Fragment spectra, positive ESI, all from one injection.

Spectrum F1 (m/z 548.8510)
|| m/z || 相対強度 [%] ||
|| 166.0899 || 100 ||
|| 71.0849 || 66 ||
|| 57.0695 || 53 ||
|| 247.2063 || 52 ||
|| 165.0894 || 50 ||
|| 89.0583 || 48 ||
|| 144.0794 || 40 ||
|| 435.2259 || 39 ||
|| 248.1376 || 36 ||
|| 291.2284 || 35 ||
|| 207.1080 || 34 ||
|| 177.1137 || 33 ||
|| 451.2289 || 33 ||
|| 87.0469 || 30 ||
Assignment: Fragments with one fitting formula: 71.0849 C5H11+, 57.0695 C4H9+. No formula scored well. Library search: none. Retention time: 1036 s.

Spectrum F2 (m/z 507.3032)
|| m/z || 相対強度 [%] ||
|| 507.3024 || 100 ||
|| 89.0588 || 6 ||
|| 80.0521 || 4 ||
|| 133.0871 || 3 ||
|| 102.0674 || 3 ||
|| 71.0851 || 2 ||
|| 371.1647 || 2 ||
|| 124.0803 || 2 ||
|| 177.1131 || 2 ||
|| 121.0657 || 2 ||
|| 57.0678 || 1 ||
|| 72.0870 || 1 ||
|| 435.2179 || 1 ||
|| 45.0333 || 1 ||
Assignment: Fragments with one fitting formula: 121.0657 C8H9O+, 71.0851 C5H11+, 45.0333 C2H5O+. No formula scored well. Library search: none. Retention time: 1036 s.

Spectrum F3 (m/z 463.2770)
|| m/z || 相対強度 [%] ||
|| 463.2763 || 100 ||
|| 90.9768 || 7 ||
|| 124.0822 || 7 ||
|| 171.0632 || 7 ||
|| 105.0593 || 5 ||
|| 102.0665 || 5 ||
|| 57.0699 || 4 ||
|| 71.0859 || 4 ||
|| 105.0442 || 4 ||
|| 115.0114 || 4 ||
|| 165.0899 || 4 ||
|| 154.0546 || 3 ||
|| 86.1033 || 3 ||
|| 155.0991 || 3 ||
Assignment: Fragments with one fitting formula: 105.0442 C6H5N2+, 71.0859 C5H11+, 57.0699 C4H9+. No formula scored well. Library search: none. Retention time: 1036 s.

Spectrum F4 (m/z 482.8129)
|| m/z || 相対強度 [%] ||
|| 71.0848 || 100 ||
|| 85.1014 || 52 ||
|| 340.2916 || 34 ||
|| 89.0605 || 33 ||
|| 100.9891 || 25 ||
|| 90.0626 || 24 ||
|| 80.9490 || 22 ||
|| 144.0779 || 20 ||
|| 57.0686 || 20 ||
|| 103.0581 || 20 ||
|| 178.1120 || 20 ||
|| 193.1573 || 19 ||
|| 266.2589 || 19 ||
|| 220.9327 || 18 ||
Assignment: Fragments with one fitting formula: 89.0605 C4H9O2+, 85.1014 C6H13+, 71.0848 C5H11+. Commonly read as 89.0605 (polyethylene glycol unit), though other structures fit. No formula scored well. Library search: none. Retention time: 1038 s.

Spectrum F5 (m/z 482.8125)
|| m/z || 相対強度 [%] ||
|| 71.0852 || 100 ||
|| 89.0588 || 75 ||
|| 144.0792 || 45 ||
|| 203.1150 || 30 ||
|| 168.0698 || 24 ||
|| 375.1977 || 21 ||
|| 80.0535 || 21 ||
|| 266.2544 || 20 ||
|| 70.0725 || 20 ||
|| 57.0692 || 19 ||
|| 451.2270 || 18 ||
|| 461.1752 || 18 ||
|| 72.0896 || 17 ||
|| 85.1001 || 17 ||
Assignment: Fragments with one fitting formula: 89.0588 C4H9O2+, 71.0852 C5H11+, 57.0692 C4H9+. Commonly read as 89.0588 (polyethylene glycol unit), though other structures fit. No formula scored well. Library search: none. Retention time: 1038 s.

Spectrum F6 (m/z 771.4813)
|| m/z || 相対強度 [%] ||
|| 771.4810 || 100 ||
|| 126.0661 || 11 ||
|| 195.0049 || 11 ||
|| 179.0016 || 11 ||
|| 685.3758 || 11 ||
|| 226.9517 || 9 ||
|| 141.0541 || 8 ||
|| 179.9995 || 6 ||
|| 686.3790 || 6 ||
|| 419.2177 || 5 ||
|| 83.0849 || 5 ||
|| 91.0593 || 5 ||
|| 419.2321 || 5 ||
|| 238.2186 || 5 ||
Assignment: Fragments with one fitting formula: 126.0661 C5H8N3O+, 83.0849 C6H11+. No formula scored well. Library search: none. Retention time: 1038 s.

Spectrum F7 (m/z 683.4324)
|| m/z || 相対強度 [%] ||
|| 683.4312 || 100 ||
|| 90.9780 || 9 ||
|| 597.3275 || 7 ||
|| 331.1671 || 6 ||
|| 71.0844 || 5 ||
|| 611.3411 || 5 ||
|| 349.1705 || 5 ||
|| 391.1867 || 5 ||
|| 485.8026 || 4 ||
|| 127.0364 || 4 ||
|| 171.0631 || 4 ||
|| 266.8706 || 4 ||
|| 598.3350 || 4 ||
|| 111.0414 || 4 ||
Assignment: No formula scored well. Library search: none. Retention time: 1039 s.

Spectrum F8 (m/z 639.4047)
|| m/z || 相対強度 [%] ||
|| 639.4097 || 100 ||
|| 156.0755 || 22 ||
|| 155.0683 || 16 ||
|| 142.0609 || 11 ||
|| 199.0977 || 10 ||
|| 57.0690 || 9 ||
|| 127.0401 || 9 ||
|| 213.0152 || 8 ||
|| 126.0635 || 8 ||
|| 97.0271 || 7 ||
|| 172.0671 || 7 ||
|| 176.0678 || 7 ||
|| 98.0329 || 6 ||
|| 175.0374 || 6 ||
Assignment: [M+Na]+ of C33H60O10; a weak lead is Nonoxynol-9, CCCCCCCCCc1ccc(OCCOCCOCCOCCOCCOCCOCCOCCOCCO)cc1 or something close to it. This scan alone may not settle the call. Retention time: 1040 s.
Structure candidates for C33H60O10 [M+Na]+, most likely first: Nonoxynol-9, CCCCCCCCCc1ccc(OCCOCCOCCOCCOCCOCCOCCOCCOCCO)cc1, p=0.35; something else, p=0.65

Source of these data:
Organism or sample type: Pseudomonas aeruginosa
MS platform: timsTOF Pro
Preparation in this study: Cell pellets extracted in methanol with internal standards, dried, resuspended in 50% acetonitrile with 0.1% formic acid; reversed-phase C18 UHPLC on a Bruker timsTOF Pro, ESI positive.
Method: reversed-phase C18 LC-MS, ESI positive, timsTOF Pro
Strain: isolate MHH17767
Medium: LB medium
Material: bacterial cell pellet
Extract: methanol
Time: grown to OD600 about 2
Project: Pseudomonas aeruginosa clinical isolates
